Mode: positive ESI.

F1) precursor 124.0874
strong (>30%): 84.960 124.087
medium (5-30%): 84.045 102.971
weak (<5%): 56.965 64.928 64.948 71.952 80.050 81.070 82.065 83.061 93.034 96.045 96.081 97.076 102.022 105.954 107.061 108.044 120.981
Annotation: Best ion formula, uncertain: C6H10N3+. This spectrum alone may not be enough to confirm it. RT = 216 s

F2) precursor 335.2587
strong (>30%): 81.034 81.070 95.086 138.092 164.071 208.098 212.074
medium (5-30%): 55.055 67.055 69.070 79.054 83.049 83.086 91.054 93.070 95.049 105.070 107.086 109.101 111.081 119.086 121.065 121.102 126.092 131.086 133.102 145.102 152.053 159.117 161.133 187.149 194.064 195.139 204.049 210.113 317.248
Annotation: Ion formula C21H35O3+; adduct and structure open. RT = 218 s.
Annotated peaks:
  317.248 C21H33O2+ loss of H2O
  195.139 C12H19O2+ loss of C9H16O
  187.149 C14H19+ loss of C7H16O3
  161.133 C12H17+ loss of C9H18O3
  159.117 C12H15+ loss of C9H20O3
  145.102 C11H13+ loss of C10H22O3
  133.102 C10H13+
  131.086 C10H11+
  121.102 C9H13+
  121.065 C8H9O+
  119.086 C9H11+
  111.081 C7H11O+
  109.101 C8H13+
  107.086 C8H11+
  105.070 C8H9+
  95.086 C7H11+
  95.049 C6H7O+
  93.070 C7H9+
  91.054 C7H7+
  83.086 C6H11+
  83.049 C5H7O+
  81.070 C6H9+
  81.034 C5H5O+
  79.054 C6H7+
  69.070 C5H9+
  67.055 C5H7+
  55.055 C4H7+

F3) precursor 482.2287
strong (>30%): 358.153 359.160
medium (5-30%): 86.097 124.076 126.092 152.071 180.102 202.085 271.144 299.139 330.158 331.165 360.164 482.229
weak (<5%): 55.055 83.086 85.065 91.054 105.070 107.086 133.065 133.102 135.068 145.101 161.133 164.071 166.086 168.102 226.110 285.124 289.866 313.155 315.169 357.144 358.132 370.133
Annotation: C26H32N3O6+; most likely C26H31N3O6 as [M+H]+. No structure assigned. Class: Tetrapyrroles and derivatives. RT = 218 s.
Annotated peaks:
  482.229 C26H32N3O6+ (precursor)
  359.160 C19H23N2O5+ loss of C7H9NO
  358.153 C19H22N2O5+•
  331.165 C18H23N2O4+ loss of C8H9NO2
  330.158 C18H22N2O4+•
  299.139 C17H19N2O3+ loss of C9H13NO3
  271.144 C16H19N2O2+
  180.102 C10H14NO2+
  166.086 C9H12NO2+
  164.071 C9H10NO2+
  152.071 C8H10NO2+
  126.092 C7H12NO+
  124.076 C7H10NO+
  86.097 C5H12N+
  55.055 C4H7+

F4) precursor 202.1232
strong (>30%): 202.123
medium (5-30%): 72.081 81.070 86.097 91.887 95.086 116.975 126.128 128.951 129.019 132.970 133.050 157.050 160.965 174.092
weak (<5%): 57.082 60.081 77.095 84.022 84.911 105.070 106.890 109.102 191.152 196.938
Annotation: Best ion formula, uncertain: C13H16NO+. This spectrum alone may not be enough to confirm it. RT = 219 s

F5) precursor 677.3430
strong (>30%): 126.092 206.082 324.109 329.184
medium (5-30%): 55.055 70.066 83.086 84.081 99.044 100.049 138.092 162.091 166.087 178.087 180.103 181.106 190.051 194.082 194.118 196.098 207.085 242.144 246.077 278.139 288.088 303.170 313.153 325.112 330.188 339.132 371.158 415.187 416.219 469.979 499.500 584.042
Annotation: Small ions: 138.092 C8H12NO+, 126.092 C7H12NO+, 99.044 C5H7O2+, 84.081 C5H10N+, 83.086 C6H11+, 70.066 C4H8N+, 55.055 C4H7+. No confident formula. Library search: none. RT = 219 s

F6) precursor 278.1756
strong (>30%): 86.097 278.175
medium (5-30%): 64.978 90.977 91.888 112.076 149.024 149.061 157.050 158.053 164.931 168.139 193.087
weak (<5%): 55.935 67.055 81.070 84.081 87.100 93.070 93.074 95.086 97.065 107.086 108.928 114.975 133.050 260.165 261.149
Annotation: Likely O=C(CCCCc1ccc(O)c(O)c1)N1CCCCC1 (C16H23NO3, [M+H]+). RT = 220 s.
Structure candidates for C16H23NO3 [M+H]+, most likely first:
  O=C(CCCCc1ccc(O)c(O)c1)N1CCCCC1 74%
  not listed 26%
Annotated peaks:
  278.175 C16H24NO3+ (precursor)
  261.149 C16H21O3+ loss of NH3
  260.165 C16H22NO2+ loss of H2O
  193.087 C11H13O3+ from *C(=O)CCCCc1ccc(O)c(O)c1
  168.139 C10H18NO+ from *CCCCC(=O)N1CCCCC1
  149.061 C9H9O2+ loss of C7H15NO
  149.024 C8H5O3+ loss of C8H19N
  112.076 C6H10NO+ from *C(=O)N1CCCCC1
  97.065 C6H9O+ loss of C10H15NO2
  86.097 C5H12N+ from *N1CCCCC1
  84.081 C5H10N+ tetrahydropyridinium (piperidine type)
  81.070 C6H9+ loss of C10H15NO3

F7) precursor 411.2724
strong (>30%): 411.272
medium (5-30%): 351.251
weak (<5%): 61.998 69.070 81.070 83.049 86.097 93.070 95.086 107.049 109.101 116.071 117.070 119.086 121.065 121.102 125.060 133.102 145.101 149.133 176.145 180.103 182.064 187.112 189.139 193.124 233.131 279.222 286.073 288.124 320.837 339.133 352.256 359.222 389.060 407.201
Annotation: Precursor loses C2H4O2 to 351.251. Small ions: 149.133 C11H17+, 145.101 C11H13+, 133.102 C10H13+, 125.060 C7H9O2+, 121.102 C9H13+, 121.065 C8H9O+, 119.086 C9H11+, 117.070 C9H9+, 116.071 C5H10NO2+, 109.101 C8H13+, 107.049 C7H7O+, 95.086 C7H11+, 93.070 C7H9+, 86.097 C5H12N+, 83.049 C5H7O+, 81.070 C6H9+, 69.070 C5H9+. No confident formula. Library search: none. RT = 221 s

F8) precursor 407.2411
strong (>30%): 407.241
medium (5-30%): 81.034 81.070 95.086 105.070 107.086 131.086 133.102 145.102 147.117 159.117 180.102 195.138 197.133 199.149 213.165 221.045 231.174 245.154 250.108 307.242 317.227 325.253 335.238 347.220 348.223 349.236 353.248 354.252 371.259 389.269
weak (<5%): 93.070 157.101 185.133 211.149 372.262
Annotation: Precursor loses C2H4O2 to 347.220. Small ions: 159.117 C12H15+, 157.101 C12H13+, 147.117 C11H15+, 145.102 C11H13+, 133.102 C10H13+, 131.086 C10H11+, 107.086 C8H11+, 105.070 C8H9+, 95.086 C7H11+, 93.070 C7H9+, 81.070 C6H9+, 81.034 C5H5O+. No confident formula. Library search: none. RT = 221 s

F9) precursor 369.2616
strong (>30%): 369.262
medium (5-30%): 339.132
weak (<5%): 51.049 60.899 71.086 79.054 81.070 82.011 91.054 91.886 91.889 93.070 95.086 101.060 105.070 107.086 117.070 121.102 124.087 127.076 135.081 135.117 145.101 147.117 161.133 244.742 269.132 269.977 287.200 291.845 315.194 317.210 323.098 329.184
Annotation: Small ions: 147.117 C11H15+, 145.101 C11H13+, 135.117 C10H15+, 121.102 C9H13+, 117.070 C9H9+, 107.086 C8H11+, 105.070 C8H9+, 95.086 C7H11+, 93.070 C7H9+, 91.054 C7H7+, 81.070 C6H9+, 71.086 C5H11+. No confident formula. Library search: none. RT = 222 s

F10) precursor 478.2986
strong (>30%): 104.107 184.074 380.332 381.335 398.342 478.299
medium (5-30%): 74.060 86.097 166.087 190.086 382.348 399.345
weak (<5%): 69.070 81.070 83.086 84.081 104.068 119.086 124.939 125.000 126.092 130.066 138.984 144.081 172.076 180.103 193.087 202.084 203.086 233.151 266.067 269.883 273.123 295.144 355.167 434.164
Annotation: Precursor loses SO3 to 398.342. Small ions: 104.107 C5H14NO+, 86.097 C5H12N+, 74.060 C3H8NO+. Formula candidates: C27H44NO4S+, score 0.40. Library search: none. RT = 222 s

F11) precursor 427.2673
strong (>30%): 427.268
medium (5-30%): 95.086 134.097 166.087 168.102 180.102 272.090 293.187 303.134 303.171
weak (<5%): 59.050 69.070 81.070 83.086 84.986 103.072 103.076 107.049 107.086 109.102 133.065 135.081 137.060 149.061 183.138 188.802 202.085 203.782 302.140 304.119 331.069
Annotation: Small ions: 135.081 C9H11O+, 134.097 C9H12N+, 109.102 C8H13+, 107.086 C8H11+, 107.049 C7H7O+, 103.076 C5H11O2+, 95.086 C7H11+, 83.086 C6H11+, 81.070 C6H9+, 69.070 C5H9+, 59.050 C3H7O+. No confident formula. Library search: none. RT = 223 s

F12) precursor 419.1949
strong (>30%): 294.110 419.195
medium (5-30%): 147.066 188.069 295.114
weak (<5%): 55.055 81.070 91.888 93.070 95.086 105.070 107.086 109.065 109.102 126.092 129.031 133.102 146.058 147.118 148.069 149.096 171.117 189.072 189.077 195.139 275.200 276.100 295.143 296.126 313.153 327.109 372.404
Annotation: Best ion formula, uncertain: C23H28N2NaO4+. RT = 223 s.
Annotated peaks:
  419.195 C23H28N2NaO4+ (precursor)
  295.143 C16H20N2NaO2+ loss of C7H8O2
  294.110 C16H17NNaO3+ loss of C7H11NO
  188.069 C9H11NNaO2+
  147.066 C6H11O4+
  146.058 C7H9NNaO+

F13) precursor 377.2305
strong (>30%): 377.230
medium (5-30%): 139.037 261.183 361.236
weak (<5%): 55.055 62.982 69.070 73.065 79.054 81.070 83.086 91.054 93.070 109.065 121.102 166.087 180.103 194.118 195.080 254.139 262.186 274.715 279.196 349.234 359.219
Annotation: C20H34NaO5+; most likely C20H34O5 as [M+Na]+. No structure assigned. A better scan would help confirm this. RT = 223 s.
Annotated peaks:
  377.230 C20H34NaO5+ (precursor)
  359.219 C20H32NaO4+ loss of H2O
  279.196 C17H27O3+ loss of C3H7NaO2
  261.183 C15H26NaO2+ loss of C5H8O3
  139.037 C5H8NaO3+
  121.102 C9H13+
  109.065 C7H9O+
  93.070 C7H9+
  91.054 C7H7+
  83.086 C6H11+
  81.070 C6H9+
  79.054 C6H7+
  73.065 C4H9O+
  69.070 C5H9+
  55.055 C4H7+

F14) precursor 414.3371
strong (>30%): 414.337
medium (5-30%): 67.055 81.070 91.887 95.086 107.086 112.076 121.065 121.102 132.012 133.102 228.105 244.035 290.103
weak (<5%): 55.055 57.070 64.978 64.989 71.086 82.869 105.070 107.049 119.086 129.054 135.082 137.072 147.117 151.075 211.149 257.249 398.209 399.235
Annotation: Best ion formula, uncertain: C27H44NO2+. RT = 224 s.
Annotated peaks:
  414.337 C27H44NO2+ (precursor)
  257.249 C16H33O2+ loss of C11H11N
  211.149 C16H19+
  151.075 C9H11O2+
  147.117 C11H15+
  135.082 C9H11O+
  133.102 C10H13+
  121.102 C9H13+
  121.065 C8H9O+
  119.086 C9H11+
  112.076 C6H10NO+
  107.086 C8H11+
  107.049 C7H7O+
  105.070 C8H9+
  95.086 C7H11+
  81.070 C6H9+
  71.086 C5H11+
  67.055 C5H7+
  57.070 C4H9+
  55.055 C4H7+

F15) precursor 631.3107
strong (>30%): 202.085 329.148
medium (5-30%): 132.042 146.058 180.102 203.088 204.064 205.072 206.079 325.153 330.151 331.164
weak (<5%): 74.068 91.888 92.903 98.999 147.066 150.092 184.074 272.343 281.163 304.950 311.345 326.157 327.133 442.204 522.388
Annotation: Best ion formula, uncertain: C33H44N4NaO7+. RT = 224 s.
Structure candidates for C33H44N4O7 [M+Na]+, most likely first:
  CCC1=C(C)C(Cc2[nH]c(Cc3[nH]c(CC4NC(=O)C(C)=C4CCO)c(C)c3CCC(=O)O)c(CCC(=O)O)c2C)NC1=O 25%
  not listed 75%
Annotated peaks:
  331.164 C16H24N2NaO4+
  206.079 C9H13NNaO3+
  204.064 C9H11NNaO3+
  202.085 C10H13NNaO2+
  180.102 C10H14NO2+
  146.058 C7H9NNaO+
  132.042 C6H7NNaO+

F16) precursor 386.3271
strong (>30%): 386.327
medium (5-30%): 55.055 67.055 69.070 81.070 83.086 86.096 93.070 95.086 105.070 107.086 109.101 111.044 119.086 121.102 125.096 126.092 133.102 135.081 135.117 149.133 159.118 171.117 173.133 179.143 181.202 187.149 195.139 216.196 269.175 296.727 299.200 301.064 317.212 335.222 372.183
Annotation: Formula candidates: C22H44NO4+, score 0.88. If C22H44NO4+: peaks explained: 216.196 C12H26NO2+, 195.139 C12H19O2+, 187.149 C14H19+, 179.143 C12H19O+, 173.133 C13H17+, 171.117 C13H15+, 159.118 C12H15+, 149.133 C11H17+, 135.117 C10H15+, 135.081 C9H11O+, 133.102 C10H13+, 126.092 C7H12NO+, 125.096 C8H13O+, 121.102 C9H13+, 119.086 C9H11+, 111.044 C6H7O2+, 109.101 C8H13+, 107.086 C8H11+, 105.070 C8H9+, 95.086 C7H11+, 93.070 C7H9+, 86.096 C5H12N+, 83.086 C6H11+, 81.070 C6H9+, 69.070 C5H9+, 67.055 C5H7+, 55.055 C4H7+. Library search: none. RT = 225 s

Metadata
Mass spectrometer: maXis II
Sample metadata: run type: standard
Dataset: Foodomics - Workshop Dataset
Keywords: Foodomics
MassIVE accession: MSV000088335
